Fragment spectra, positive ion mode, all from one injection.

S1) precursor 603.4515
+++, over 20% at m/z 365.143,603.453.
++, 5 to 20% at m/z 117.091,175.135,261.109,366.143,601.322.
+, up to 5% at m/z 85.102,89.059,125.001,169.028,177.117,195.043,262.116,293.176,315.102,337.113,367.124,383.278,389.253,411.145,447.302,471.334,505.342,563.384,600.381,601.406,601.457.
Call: By mass alone: 89.059 C4H9O2+, 85.102 C6H13+. No confident formula. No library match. RT 507 s.

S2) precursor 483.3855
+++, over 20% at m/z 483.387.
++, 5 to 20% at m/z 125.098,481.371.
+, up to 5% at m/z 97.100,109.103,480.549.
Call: Best ion formula, uncertain: C30H52NaO3+. This scan alone may not settle the call. RT 518 s.

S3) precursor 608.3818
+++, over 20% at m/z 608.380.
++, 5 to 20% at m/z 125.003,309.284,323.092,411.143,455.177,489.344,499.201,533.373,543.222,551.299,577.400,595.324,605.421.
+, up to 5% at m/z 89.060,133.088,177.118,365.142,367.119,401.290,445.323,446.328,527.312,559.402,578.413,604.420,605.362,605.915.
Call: Mass differences fit C6H10O5 to 446.328. By mass alone: 89.060 C4H9O2+. No confident formula. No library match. RT 515 s.

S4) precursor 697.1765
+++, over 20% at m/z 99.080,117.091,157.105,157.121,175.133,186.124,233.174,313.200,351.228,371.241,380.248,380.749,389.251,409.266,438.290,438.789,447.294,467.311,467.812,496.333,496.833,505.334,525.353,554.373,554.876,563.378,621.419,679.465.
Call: No confident formula. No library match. RT 718 s.

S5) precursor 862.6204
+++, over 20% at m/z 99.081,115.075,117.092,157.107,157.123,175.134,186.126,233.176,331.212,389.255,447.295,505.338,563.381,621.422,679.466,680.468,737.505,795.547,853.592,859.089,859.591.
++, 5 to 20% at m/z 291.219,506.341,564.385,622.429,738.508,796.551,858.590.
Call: No confident formula. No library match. RT 617 s.

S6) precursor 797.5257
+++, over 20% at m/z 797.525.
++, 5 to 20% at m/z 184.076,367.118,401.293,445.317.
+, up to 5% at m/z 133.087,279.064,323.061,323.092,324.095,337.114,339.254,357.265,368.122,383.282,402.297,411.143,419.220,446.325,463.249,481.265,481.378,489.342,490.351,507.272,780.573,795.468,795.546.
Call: No confident formula. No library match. RT 524 s.

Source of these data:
Organism: Homo sapiens
Instrument: maXis
Preparation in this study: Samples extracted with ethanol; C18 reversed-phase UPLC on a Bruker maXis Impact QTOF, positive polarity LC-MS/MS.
Method: C18 RP-UPLC maXis Impact positive mode
Material: oral cavity swab
Clinical group: healthy late preterm infant
Accession: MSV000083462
